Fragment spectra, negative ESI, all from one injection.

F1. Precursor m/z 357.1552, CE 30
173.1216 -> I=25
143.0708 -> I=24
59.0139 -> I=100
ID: Ion formula probably C17H25O8-. The spectrum may be mixed. Retention 149 s.
Peak assignments: 143.0708: C7H11O3-; 59.0139: C2H3O2-

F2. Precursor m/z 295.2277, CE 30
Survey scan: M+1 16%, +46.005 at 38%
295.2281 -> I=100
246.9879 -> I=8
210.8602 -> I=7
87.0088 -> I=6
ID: The ion is C18H31O3-. Another ion of the same compound would help confirm this. Retention 151 s.

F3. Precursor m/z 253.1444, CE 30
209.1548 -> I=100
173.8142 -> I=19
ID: C14H21O4-; most likely C14H22O4 as [M-H]-. No structure assigned. This scan alone may not settle the call. The spectrum may be mixed. Retention 149 s.
Peak assignments: 209.1548: C13H21O2- loss of CO2
Structure candidates for C14H22O4 [M-H]-, most likely first: C=C1C(=O)OC(CCCCCCCC)C1C(=O)O, p=0.25; none of these, p=0.75

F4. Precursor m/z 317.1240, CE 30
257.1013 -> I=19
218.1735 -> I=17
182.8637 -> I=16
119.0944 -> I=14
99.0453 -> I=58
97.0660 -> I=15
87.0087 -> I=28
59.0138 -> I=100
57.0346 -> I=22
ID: Ion formula probably C14H21O8-. The spectrum may be mixed. Retention 150 s.
Peak assignments: 99.0453: C5H7O2-; 97.0660: C6H9O-; 87.0087: C3H3O3-; 59.0138: C2H3O2-; 57.0346: C3H5O-

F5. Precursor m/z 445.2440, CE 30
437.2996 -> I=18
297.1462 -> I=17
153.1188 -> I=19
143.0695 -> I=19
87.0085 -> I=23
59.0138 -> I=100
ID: Ion formula probably C22H37O9-. This scan alone may not settle the call. The spectrum may be mixed. Retention 150 s.
Peak assignments: 87.0085: C3H3O3-; 59.0138: C2H3O2-

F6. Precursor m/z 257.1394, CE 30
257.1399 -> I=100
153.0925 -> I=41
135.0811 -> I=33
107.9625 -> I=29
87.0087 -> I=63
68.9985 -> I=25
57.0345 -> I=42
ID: Ion formula probably C13H21O5-. The spectrum may be mixed. Retention 150 s.
Peak assignments: 257.1399: precursor; 153.0925: C9H13O2-; 135.0811: C9H11O-; 87.0087: C3H3O3-; 68.9985: C3HO2-; 57.0345: C3H5O-

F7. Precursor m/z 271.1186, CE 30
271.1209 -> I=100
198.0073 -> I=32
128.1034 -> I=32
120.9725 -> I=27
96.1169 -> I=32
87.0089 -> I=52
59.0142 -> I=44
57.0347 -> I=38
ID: The ion is C13H19O6-. This scan alone may not settle the call. The spectrum may be mixed. Retention 150 s.
Peak assignments: 271.1209: precursor; 87.0089: C3H3O3-; 59.0142: C2H3O2-; 57.0347: C3H5O-

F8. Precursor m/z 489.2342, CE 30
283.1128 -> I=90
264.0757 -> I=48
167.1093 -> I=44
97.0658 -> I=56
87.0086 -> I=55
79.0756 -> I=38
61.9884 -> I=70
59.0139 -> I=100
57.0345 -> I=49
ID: Ion formula probably C23H37O11-. Another ion of the same compound would help confirm this. The spectrum may be mixed. Retention 151 s.

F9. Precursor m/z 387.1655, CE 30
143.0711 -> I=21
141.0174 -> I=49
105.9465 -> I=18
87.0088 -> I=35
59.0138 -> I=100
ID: Ion formula probably C18H27O9-. The spectrum may be mixed. Retention 152 s.
Peak assignments: 143.0711: C7H11O3-; 87.0088: C3H3O3-; 59.0138: C2H3O2-

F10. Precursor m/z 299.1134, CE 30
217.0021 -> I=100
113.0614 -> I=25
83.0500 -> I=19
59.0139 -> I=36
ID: Ion formula probably C14H19O7-. The spectrum may be mixed. Retention 152 s.

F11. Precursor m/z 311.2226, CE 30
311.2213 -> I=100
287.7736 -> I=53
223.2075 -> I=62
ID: The ion is C18H31O4-. This scan alone may not settle the call. The spectrum may be mixed. Retention 152 s.
Peak assignments: 311.2213: precursor; 223.2075: C15H27O- loss of C3H4O3

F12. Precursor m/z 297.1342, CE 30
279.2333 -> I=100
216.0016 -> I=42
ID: Ion formula probably C15H21O6-. This scan alone may not settle the call. The spectrum may be mixed. Retention 152 s.

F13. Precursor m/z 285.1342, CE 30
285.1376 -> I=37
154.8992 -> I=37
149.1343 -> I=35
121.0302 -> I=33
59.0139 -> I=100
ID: Ion formula probably C14H21O6-. The spectrum may be mixed. Retention 150 s.
Peak assignments: 285.1376: precursor; 149.1343: C11H17-; 121.0302: C7H5O2-; 59.0139: C2H3O2-

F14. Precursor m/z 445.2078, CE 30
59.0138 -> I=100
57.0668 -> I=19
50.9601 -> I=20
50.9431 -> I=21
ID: Ion formula probably C21H33O10-. This scan alone may not settle the call. The spectrum may be mixed. Retention 152 s.
Peak assignments: 59.0138: C2H3O2-

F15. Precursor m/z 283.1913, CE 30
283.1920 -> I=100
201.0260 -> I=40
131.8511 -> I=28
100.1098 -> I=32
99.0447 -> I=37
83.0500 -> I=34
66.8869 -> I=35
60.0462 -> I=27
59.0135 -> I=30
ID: Ion formula probably C16H27O4-. The spectrum may be mixed. Retention 152 s.

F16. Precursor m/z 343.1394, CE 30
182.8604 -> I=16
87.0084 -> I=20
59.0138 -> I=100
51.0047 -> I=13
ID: Ion formula probably C16H23O8-. The spectrum may be mixed. Retention 152 s.
Peak assignments: 87.0084: C3H3O3-; 59.0138: C2H3O2-

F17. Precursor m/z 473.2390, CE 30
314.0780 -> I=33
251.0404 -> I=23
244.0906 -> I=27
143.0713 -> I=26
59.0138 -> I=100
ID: Ion formula probably C23H37O10-. Another ion of the same compound would help confirm this. The spectrum may be mixed. Retention 151 s.
Peak assignments: 251.0404: C8H11O9-; 143.0713: C7H11O3-; 59.0138: C2H3O2-

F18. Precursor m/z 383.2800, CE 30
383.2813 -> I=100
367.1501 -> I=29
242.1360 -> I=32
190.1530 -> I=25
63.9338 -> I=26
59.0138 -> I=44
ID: Ion formula probably C22H39O5-. The spectrum may be mixed. Retention 152 s.

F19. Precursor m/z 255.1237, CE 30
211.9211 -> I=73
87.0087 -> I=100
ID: The ion is C13H19O5-. This scan alone may not settle the call. The spectrum may be mixed. Retention 152 s.
Peak assignments: 87.0087: C3H3O3-

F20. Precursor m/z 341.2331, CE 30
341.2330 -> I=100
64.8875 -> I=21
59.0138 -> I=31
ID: The ion is C19H33O5-. This scan alone may not settle the call. The spectrum may be mixed. Retention 149 s.
Peak assignments: 341.2330: precursor; 59.0138: C2H3O2-

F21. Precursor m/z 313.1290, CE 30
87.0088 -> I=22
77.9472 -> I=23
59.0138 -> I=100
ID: Ion formula probably C15H21O7-. The spectrum may be mixed. Retention 152 s.
Peak assignments: 87.0088: C3H3O3-; 59.0138: C2H3O2-

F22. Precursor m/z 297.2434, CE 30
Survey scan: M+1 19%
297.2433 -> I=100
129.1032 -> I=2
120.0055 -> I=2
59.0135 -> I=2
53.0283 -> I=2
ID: The ion is C18H33O3-. Retention 153 s.

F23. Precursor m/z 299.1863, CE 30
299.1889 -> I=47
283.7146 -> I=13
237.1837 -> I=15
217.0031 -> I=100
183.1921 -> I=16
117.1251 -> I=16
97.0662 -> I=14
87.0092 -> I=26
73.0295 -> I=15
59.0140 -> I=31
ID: Ion formula probably C16H27O5-. This scan alone may not settle the call. The spectrum may be mixed. Retention 149 s.

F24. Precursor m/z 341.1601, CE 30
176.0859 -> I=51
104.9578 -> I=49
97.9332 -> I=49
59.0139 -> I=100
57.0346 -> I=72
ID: Ion formula probably C17H25O7-. The spectrum may be mixed. Retention 152 s.
Peak assignments: 59.0139: C2H3O2-; 57.0346: C3H5O-

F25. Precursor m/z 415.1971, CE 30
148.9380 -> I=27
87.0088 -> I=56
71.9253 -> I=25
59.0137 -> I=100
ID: Ion formula probably C20H31O9-. The spectrum may be mixed. Retention 149 s.
Peak assignments: 87.0088: C3H3O3-; 59.0137: C2H3O2-

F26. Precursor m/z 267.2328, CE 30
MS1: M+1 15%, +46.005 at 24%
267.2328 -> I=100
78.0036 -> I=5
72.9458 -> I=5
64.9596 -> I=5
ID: Ion formula probably C17H31O2-. Retention 151 s.

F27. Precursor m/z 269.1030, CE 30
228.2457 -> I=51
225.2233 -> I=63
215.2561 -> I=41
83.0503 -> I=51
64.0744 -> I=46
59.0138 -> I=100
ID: Ion formula probably C13H17O6-. The spectrum may be mixed. Retention 150 s.

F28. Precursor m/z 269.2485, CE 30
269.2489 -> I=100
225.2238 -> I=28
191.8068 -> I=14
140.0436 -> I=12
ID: Ion formula probably C17H33O2-. The spectrum may be mixed. Retention 152 s.

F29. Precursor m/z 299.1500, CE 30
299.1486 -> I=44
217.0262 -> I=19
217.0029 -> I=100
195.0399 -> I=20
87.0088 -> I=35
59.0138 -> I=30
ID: The ion is C15H23O6-. Another ion of the same compound would help confirm this. The spectrum may be mixed. Retention 150 s.

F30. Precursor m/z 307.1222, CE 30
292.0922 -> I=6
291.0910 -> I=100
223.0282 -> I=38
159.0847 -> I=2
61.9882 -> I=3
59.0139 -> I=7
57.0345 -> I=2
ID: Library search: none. Formula candidates: C13H23O6S- (score 0.58, explains 82%). Under C13H23O6S-: fragment formulas: 291.0910 C12H19O6S-, 223.0282 C7H11O6S-, 59.0139 C2H3O2-. Retention 150 s.

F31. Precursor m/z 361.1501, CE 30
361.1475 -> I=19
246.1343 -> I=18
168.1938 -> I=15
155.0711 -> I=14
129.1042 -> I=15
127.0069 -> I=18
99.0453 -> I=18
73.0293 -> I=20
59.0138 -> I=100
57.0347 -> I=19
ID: Ion formula probably C16H25O9-. The spectrum may be mixed. Retention 149 s.
Peak assignments: 361.1475: precursor; 155.0711: C8H11O3-; 99.0453: C5H7O2-; 73.0293: C3H5O2-; 59.0138: C2H3O2-; 57.0347: C3H5O-

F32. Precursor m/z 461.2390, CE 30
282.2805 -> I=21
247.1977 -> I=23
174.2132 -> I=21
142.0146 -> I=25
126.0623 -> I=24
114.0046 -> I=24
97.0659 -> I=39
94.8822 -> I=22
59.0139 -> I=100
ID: Ion formula probably C22H37O10-. Much of the strong signal is not assigned to this ion. The spectrum may be mixed. Retention 152 s.

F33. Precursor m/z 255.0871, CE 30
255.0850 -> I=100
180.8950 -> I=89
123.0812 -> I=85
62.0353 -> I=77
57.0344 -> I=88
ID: Ion formula probably C12H15O6-. The spectrum may be mixed. Retention 151 s.
Peak assignments: 255.0850: precursor; 123.0812: C8H11O-; 57.0344: C3H5O-
Structure candidates for C12H16O6 [M-H]-, most likely first: CC(=O)CC1C(OC=O)CC(C(C)=O)C1C(=O)O, p=0.18; 4,6-diacetylcyclohexane-1,3-dicarboxylic acid, CC(=O)C1CC(C(C)=O)C(C(=O)O)CC1C(=O)O, p=0.03; none of these, p=0.79

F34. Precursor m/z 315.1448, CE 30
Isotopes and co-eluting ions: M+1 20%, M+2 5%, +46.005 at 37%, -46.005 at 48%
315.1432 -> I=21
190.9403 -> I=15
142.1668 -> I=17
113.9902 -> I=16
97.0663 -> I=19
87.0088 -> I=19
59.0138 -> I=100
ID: Ion formula probably C15H23O7-. Retention 150 s.
Peak assignments: 315.1432: precursor; 97.0663: C6H9O-; 87.0088: C3H3O3-; 59.0138: C2H3O2-

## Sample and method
Source: Caenorhabditis elegans
Mass spectrometer: Thermo Orbitrap ID-X Tribrid
Study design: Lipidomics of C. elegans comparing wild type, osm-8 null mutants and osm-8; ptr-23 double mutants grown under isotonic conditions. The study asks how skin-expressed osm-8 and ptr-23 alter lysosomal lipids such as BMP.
Sample: material: whole worms (day 1 adults); time: day 1 adult; medium: NGM plates with OP50, 51 mM NaCl; genotype: osm-8(dr170) mutant; method: negative mode lipidomics, C18
Project: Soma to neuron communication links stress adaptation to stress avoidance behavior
